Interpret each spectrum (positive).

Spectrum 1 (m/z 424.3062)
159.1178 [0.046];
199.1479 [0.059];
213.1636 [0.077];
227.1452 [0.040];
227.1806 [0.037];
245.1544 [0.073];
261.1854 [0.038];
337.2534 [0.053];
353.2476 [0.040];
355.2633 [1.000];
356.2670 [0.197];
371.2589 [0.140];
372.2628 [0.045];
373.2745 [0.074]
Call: Best ion formula, uncertain: C24H42NO5+. Retention 5.2 min.

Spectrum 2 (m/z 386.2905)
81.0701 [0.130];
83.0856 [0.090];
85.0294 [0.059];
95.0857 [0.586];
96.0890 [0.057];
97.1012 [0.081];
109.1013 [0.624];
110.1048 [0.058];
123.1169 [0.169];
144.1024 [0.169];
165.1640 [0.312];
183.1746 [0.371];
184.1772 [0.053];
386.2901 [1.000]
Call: Likely formula C21H39NO5 ([M+H]+, ion C21H40NO5+). (p = 0.85). Retention 5.3 min.
Annotated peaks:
- m/z 81.0701 C6H9+
- m/z 83.0856 C6H11+
- m/z 85.0294 C4H5O2+
- m/z 95.0857 C7H11+
- m/z 97.1012 C7H13+
- m/z 109.1013 C8H13+
- m/z 123.1169 C9H15+
- m/z 144.1024 C7H14NO2+
- m/z 165.1640 C12H21+
- m/z 183.1746 C12H23O+
- m/z 386.2901 C21H40NO5+ (precursor)

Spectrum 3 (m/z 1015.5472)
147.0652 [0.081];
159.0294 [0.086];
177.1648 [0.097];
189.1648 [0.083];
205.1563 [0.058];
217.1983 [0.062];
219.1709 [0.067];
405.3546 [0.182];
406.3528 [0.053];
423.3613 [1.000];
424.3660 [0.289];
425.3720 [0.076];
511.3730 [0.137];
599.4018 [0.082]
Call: Best ion formula, uncertain: C51H83O20+. This scan alone may not settle the call. (p = 0.78). Retention 5.4 min.
Annotated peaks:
- m/z 147.0652 C6H11O4+
- m/z 159.0294 C6H7O5+
- m/z 177.1648 C13H21+
- m/z 189.1648 C14H21+
- m/z 423.3613 C30H47O+
- m/z 599.4018 C29H59O12+

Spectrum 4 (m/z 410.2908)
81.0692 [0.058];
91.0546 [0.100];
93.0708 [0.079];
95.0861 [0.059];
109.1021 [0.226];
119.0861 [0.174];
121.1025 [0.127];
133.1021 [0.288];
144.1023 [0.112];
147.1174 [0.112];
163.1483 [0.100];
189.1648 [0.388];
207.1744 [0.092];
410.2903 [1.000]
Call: Likely formula C23H39NO5 ([M+H]+, ion C23H40NO5+). (p = 0.79). Retention 5.4 min.
Annotated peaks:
- m/z 81.0692 C6H9+
- m/z 91.0546 C7H7+
- m/z 93.0708 C7H9+
- m/z 95.0861 C7H11+
- m/z 109.1021 C8H13+
- m/z 119.0861 C9H11+
- m/z 133.1021 C10H13+
- m/z 144.1023 C7H14NO2+
- m/z 147.1174 C11H15+
- m/z 163.1483 C12H19+
- m/z 189.1648 C14H21+
- m/z 207.1744 C14H23O+
- m/z 410.2903 C23H40NO5+ (precursor)

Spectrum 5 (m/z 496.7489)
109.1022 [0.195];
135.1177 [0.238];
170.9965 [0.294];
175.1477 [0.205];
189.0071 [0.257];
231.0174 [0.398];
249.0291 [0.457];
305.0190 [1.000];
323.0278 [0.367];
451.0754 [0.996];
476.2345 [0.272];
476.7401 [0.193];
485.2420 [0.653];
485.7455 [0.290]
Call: Fragments with one fitting formula: 135.1177 C10H15+. Retention 5.4 min.

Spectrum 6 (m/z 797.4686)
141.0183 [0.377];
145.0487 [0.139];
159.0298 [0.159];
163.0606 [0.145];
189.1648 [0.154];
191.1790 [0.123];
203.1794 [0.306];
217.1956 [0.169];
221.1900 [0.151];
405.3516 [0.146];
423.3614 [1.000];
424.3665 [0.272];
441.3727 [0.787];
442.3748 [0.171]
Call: Tentatively Soyasaponin III, CC1(C)CC(O)C2(C)CCC3(C)C(=CCC4C5(C)CCC(OC6OC(C(=O)O)C(O)C(O)C6OC6OC(CO)C(O)C(O)C6O)C(C)(CO)C5CCC43C)C2C1 or a related isomer (C42H68O14, [M+H]+). Likely class: Prenol lipids. (p = 0.68). Retention 5.4 min.
Annotated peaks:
- m/z 141.0183 C6H5O4+
- m/z 159.0298 C6H7O5+
- m/z 163.0606 C6H11O5+
- m/z 189.1648 C14H21+
- m/z 191.1790 C14H23+
- m/z 203.1794 C15H23+
- m/z 217.1956 C16H25+
- m/z 221.1900 C15H25O+
- m/z 405.3516 C30H45+
- m/z 423.3614 C30H47O+
- m/z 441.3727 C30H49O2+
Structure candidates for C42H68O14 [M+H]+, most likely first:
- Soyasaponin III, CC1(C)CC(O)C2(C)CCC3(C)C(=CCC4C5(C)CCC(OC6OC(C(=O)O)C(O)C(O)C6OC6OC(CO)C(O)C(O)C6O)C(C)(CO)C5CCC43C)C2C1 0.68
- CC1(C)CC2C3=CCC4C5(C)CCC(OC6OC(C(=O)O)C(O)C(O)C6OC6OC(CO)C(O)C(O)C6O)C(C)(CO)C5CCC4(C)C3(C)CCC2(C)CC1O 0.07
- none of these 0.25

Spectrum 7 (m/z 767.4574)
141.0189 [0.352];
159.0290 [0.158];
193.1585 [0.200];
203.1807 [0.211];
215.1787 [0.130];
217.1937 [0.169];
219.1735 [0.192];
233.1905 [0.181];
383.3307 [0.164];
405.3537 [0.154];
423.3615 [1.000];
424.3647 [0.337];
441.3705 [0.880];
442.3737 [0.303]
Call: [M+H]+ of C41H66O13; probably Soyasaponin IV, CC1(C)CC(O)C2(C)CCC3(C)C(=CCC4C5(C)CCC(OC6OC(C(=O)O)C(O)C(O)C6OC6OCC(O)C(O)C6O)C(C)(CO)C5CCC43C)C2C1 or a near isomer. (p = 0.84). Retention 5.5 min.
Annotated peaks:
- m/z 141.0189 C6H5O4+
- m/z 159.0290 C6H7O5+
- m/z 193.1585 C13H21O+
- m/z 203.1807 C15H23+
- m/z 233.1905 C16H25O+
- m/z 383.3307 C27H43O+
- m/z 405.3537 C30H45+
- m/z 423.3615 C30H47O+
Structure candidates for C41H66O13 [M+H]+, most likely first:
- Soyasaponin IV, CC1(C)CC(O)C2(C)CCC3(C)C(=CCC4C5(C)CCC(OC6OC(C(=O)O)C(O)C(O)C6OC6OCC(O)C(O)C6O)C(C)(CO)C5CCC43C)C2C1 0.31
- CC1(C)CC(O)C2(C)CCC3(C)C(=CCC4C5(C)CCC(OC6OC(C(=O)O)C(O)C(O)C6OC6OC(CO)C(O)C6O)C(C)(CO)C5CCC43C)C2C1 0.05
- none of these 0.64

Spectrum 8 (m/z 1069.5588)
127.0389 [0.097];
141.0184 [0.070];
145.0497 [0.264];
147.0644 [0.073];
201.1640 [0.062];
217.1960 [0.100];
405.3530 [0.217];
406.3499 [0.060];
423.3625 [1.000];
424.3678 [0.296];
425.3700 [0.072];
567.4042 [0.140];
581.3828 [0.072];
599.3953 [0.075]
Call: [M+H]+ of C54H84O21; probably Soyasaponin bg, CC1=C(O)C(=O)CC(OC2CC(C)(C)CC3C4=CCC5C6(C)CCC(OC7OC(C(=O)O)C(O)C(O)C7OC7OC(CO)C(O)C(O)C7OC7OC(C)C(O)C(O)C7O)C(C)(CO)C6CCC5(C)C4(C)CCC23C)O1 or a near isomer. (p = 0.72). Retention 5.6 min.
Annotated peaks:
- m/z 127.0389 C6H7O3+
- m/z 141.0184 C6H5O4+
- m/z 145.0497 C6H9O4+
- m/z 201.1640 C15H21+
- m/z 217.1960 C16H25+
- m/z 405.3530 C30H45+
- m/z 423.3625 C30H47O+
- m/z 599.3953 C36H55O7+
Structure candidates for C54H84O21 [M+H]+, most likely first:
- Soyasaponin bg, CC1=C(O)C(=O)CC(OC2CC(C)(C)CC3C4=CCC5C6(C)CCC(OC7OC(C(=O)O)C(O)C(O)C7OC7OC(CO)C(O)C(O)C7OC7OC(C)C(O)C(O)C7O)C(C)(CO)C6CCC5(C)C4(C)CCC23C)O1 0.72
- none of these 0.28

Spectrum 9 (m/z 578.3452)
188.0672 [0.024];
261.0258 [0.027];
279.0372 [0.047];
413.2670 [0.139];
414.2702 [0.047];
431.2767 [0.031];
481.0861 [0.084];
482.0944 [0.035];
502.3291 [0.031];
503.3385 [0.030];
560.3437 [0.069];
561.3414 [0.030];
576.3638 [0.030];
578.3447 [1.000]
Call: Tentatively Phe-CA, CC(CCC(=O)NC(Cc1ccccc1)C(=O)O)C1CCC2C3C(O)CC4CC(O)CCC4(C)C3CC(O)C12C or a related isomer (C33H49NO6, [M+Na]+). Retention 5.6 min.

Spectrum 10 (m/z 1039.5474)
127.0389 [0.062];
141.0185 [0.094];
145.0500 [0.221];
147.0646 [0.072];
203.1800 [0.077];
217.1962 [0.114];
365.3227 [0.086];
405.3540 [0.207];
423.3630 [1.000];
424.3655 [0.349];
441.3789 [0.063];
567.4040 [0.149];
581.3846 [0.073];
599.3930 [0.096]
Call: [M+H]+ of C53H82O20; probably 3-Rha(1-2)Ara(1-2)GluA-22-DDMP Soyasaponenol B (NMR), CC1=C(O)C(=O)CC(OC2CC(C)(C)CC3C4=CCC5C6(C)CCC(OC7OC(C(=O)O)C(O)C(O)C7OC7OCC(O)C(O)C7OC7OC(C)C(O)C(O)C7O)C(C)(CO)C6CCC5(C)C4(C)CCC23C)O1 or a near isomer. Likely class: Organooxygen compounds. (p = 0.79). Retention 5.7 min.
Annotated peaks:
- m/z 127.0389 C6H7O3+
- m/z 141.0185 C6H5O4+
- m/z 145.0500 C6H9O4+
- m/z 147.0646 C6H11O4+
- m/z 203.1800 C15H23+
- m/z 217.1962 C16H25+
- m/z 365.3227 C27H41+
- m/z 405.3540 C30H45+
- m/z 423.3630 C30H47O+
- m/z 581.3846 C36H53O6+
- m/z 599.3930 C36H55O7+
Structure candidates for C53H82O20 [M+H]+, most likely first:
- 3-Rha(1-2)Ara(1-2)GluA-22-DDMP Soyasaponenol B (NMR), CC1=C(O)C(=O)CC(OC2CC(C)(C)CC3C4=CCC5C6(C)CCC(OC7OC(C(=O)O)C(O)C(O)C7OC7OCC(O)C(O)C7OC7OC(C)C(O)C(O)C7O)C(C)(CO)C6CCC5(C)C4(C)CCC23C)O1 0.79
- none of these 0.21

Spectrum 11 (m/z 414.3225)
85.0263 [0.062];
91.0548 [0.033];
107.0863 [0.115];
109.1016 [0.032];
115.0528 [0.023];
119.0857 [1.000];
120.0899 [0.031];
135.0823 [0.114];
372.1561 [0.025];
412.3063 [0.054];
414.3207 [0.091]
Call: Best ion formula, uncertain: C23H44NO5+. (p = 0.88). Retention 5.8 min.
Annotated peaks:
- m/z 107.0863 C8H11+
- m/z 119.0857 C9H11+
- m/z 414.3207 C23H44NO5+ (precursor)

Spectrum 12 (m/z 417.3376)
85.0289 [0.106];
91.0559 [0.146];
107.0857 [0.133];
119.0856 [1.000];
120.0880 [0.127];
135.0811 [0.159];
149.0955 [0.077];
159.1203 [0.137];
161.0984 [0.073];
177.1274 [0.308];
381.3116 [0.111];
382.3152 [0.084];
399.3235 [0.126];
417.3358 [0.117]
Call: Best ion formula, uncertain: C27H45O3+. Likely class: Steroids and steroid derivatives. This scan alone may not settle the call. (p = 0.89). Retention 5.8 min.
Annotated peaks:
- m/z 85.0289 C4H5O2+
- m/z 107.0857 C8H11+
- m/z 119.0856 C9H11+
- m/z 135.0811 C9H11O+
- m/z 149.0955 C10H13O+
- m/z 177.1274 C12H17O+
Structure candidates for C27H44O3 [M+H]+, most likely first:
- CC(C(O)CCC(C)(C)O)C1CCC2C3CC=C4CC(=O)CCC4(C)C3CCC12C 0.04
- 7alpha,25-dihydroxy-4-cholesten-3-one, CC(CCCC(C)(C)O)C1CCC2C3C(O)CC4=CC(=O)CCC4(C)C3CCC12C 0.03
- 7alpha,24-dihydroxycholest-4-en-3-one, CC(C)C(O)CCC(C)C1CCC2C3C(O)CC4=CC(=O)CCC4(C)C3CCC12C 0.03
- CC(C)CCCC(C)(O)C1CCC2C3CC(O)C4=CC(=O)CCC4(C)C3CCC21C 0.03
- none of these 0.87

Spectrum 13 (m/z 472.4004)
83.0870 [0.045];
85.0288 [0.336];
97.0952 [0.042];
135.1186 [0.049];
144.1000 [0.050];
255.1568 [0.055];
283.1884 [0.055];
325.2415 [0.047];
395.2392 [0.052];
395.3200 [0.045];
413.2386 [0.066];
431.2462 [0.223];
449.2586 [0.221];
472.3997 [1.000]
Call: Ion formula C27H54NO5+; adduct and structure open. This scan alone may not settle the call. Retention 5.9 min.

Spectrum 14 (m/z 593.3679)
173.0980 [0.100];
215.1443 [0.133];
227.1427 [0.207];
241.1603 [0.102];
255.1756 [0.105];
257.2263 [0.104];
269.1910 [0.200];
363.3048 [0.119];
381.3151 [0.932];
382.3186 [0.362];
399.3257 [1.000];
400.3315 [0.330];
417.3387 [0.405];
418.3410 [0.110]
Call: Likely formula C33H52O9 ([M+H]+, ion C33H53O9+). (p = 0.75). Retention 5.9 min.
Annotated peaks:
- m/z 215.1443 C15H19O+
- m/z 227.1427 C16H19O+
- m/z 241.1603 C17H21O+
- m/z 255.1756 C18H23O+
- m/z 257.2263 C19H29+
- m/z 269.1910 C19H25O+
- m/z 363.3048 C27H39+
- m/z 381.3151 C27H41O+
- m/z 399.3257 C27H43O2+
- m/z 417.3387 C27H45O3+

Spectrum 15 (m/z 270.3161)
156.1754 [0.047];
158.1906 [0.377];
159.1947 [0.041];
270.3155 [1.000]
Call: Likely Dimethyldioctylammonium, CCCCCCCC[N+](C)(C)CCCCCCCC (C18H40N, [M]+). Likely class: Organonitrogen compounds. (p = 0.83). Retention 6.0 min.
Annotated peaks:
- m/z 156.1754 C10H22N+
- m/z 158.1906 C10H24N+
- m/z 270.3155 C18H40N+ (precursor)
Structure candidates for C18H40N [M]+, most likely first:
- Dimethyldioctylammonium, CCCCCCCC[N+](C)(C)CCCCCCCC 0.83
- none of these 0.17

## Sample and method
Sample origin: Acinonyx jubatus
Instrument: maXis
Study design: Fecal metabolomes of captive cheetahs were profiled during a planned diet change, as part of a study of cheetah liver necrosis syndrome.
Preparation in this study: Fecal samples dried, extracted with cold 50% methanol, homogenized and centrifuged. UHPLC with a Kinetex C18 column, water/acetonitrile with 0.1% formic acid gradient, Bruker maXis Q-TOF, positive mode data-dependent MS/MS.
Sample metadata: method: C18 UHPLC, maXis Q-TOF, positive mode; extract: 50% methanol; material: feces; treatment: beef-only diet
Study: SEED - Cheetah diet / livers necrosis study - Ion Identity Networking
Keywords: cheetah, liver, diet, food, fecal
